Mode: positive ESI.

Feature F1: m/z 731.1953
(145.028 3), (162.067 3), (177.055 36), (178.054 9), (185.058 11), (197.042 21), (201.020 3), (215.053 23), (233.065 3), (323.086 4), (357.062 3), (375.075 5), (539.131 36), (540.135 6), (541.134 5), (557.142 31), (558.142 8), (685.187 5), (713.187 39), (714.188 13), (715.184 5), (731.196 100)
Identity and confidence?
The ion is C36H36NaO15+. This ion alone may not settle the call. Retention 5.3 min.

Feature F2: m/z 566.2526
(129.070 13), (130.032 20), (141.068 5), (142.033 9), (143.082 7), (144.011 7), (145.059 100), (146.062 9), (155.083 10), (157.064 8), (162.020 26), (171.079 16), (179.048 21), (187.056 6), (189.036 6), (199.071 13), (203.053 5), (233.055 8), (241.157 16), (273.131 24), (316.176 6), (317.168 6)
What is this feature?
Fragments with one fitting formula: 145.059 C5H9N2O3+, 129.070 C10H9+. Retention 5.7 min.

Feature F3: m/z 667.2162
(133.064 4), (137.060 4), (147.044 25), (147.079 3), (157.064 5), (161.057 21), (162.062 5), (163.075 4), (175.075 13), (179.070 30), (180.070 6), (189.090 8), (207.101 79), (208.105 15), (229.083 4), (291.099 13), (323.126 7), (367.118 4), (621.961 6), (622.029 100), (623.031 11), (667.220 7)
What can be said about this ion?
C36H36NaO11+; most likely C36H36O11 as [M+Na]+. No structure assigned. Retention 6.5 min.
Chance of each structure for C36H36O11 [M+Na]+: 0.45 Quiquesetinerviusin c, CCOC(c1ccc(O)c(OC)c1)C(COC(=O)c1ccc(O)cc1)Oc1ccc(C=CCOC(=O)c2ccc(O)cc2)cc1OC | 0.55 other

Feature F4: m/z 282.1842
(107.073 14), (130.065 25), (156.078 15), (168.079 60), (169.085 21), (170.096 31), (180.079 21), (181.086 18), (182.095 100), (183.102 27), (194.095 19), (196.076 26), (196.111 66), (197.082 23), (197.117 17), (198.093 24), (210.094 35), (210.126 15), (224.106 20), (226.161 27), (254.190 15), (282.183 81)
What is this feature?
C19H24NO+; most likely C19H23NO as [M+H]+. No structure assigned. Retention 6.7 min.

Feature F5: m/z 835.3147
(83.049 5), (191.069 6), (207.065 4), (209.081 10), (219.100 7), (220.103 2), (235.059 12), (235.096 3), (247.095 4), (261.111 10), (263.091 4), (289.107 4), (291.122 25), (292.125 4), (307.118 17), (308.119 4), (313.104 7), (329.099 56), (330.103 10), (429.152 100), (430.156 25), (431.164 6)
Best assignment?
Ion formula probably C42H52NaO16+. Retention 6.8 min.

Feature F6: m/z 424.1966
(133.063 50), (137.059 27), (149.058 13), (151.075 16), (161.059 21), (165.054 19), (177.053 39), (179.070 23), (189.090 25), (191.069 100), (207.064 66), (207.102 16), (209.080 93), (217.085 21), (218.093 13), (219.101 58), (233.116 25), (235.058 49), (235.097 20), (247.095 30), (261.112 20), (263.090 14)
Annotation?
C21H30NO8+; most likely C21H26O8 as [M+NH4]+. No structure assigned. This ion alone may not settle the call. Retention 6.9 min.

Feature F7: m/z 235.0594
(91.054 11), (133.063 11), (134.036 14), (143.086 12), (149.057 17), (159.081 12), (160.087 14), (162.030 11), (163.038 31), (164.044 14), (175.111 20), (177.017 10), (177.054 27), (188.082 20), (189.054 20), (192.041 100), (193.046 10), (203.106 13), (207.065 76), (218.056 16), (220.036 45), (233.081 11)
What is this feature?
C12H11O5+; most likely C12H10O5 as [M+H]+. No structure assigned. Retention 6.9 min.
Chance of each structure for C12H10O5 [M+H]+: 0.18 4-methoxy-7-methyl-[1,3]dioxolo[4,5-h]isochromen-9-one, COc1cc2cc(C)oc(=O)c2c2c1OCO2 | 0.11 COc1cc(OC)c2c(c1)OC1OC3=C(O3)C21 | 0.04 4,6-dimethoxy-1a,7a-dihydronaphtho[2,3-b]oxirene-2,7-dione, COc1cc(OC)c2c(c1)C(=O)C1OC1C2=O | 0.04 3,6-dimethoxy-1a,7a-dihydronaphtho[2,3-b]oxirene-2,7-dione, COc1ccc(OC)c2c1C(=O)C1OC1C2=O | 0.63 other

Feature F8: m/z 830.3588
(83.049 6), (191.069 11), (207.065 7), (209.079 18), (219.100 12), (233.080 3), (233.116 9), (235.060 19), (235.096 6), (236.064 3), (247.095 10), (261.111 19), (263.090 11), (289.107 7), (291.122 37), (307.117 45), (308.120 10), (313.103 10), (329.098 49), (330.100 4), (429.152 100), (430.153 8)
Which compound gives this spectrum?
C42H56NO16+; most likely C21H26O8 as [2M+NH4]+. No structure assigned. Likely class: Benzodioxoles. This ion alone may not settle the call. Retention 6.9 min.

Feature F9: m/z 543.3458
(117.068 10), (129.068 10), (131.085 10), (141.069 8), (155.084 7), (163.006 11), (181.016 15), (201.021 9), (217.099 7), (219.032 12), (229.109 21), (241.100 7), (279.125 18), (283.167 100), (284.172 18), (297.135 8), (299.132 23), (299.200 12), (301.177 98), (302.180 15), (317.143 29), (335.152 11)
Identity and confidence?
Fragments with one fitting formula: 141.069 C11H9+, 131.085 C10H11+. Retention 7.0 min.

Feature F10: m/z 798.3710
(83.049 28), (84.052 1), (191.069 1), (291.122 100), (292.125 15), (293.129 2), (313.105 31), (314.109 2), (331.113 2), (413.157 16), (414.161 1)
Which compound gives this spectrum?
Ion formula probably C42H56NO14+. This ion alone may not settle the call. Retention 7.6 min.

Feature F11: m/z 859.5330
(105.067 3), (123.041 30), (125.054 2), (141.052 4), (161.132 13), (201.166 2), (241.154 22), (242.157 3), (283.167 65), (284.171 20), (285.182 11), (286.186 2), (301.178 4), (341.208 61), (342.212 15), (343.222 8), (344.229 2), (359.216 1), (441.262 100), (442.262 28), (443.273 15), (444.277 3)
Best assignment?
Ion formula probably C50H76NaO10+. Retention 8.0 min.

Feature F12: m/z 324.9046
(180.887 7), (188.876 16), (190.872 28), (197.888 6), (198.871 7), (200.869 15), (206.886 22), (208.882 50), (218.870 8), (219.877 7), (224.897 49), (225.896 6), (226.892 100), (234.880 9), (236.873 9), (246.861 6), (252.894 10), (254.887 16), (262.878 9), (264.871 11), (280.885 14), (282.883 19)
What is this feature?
Reads as inorganic or metal-containing ion. Retention 13.3 min.

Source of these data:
Source given for the study: food metagenome
MS platform: maXis
Extract: ethanol-water (19:1)
Food category: food_source_plant
Method: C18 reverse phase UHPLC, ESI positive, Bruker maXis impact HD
Setting: solid material, frozen
Material: Carrots_raw
Data set: GFOP - Food - Beverage - Data set 1
Repository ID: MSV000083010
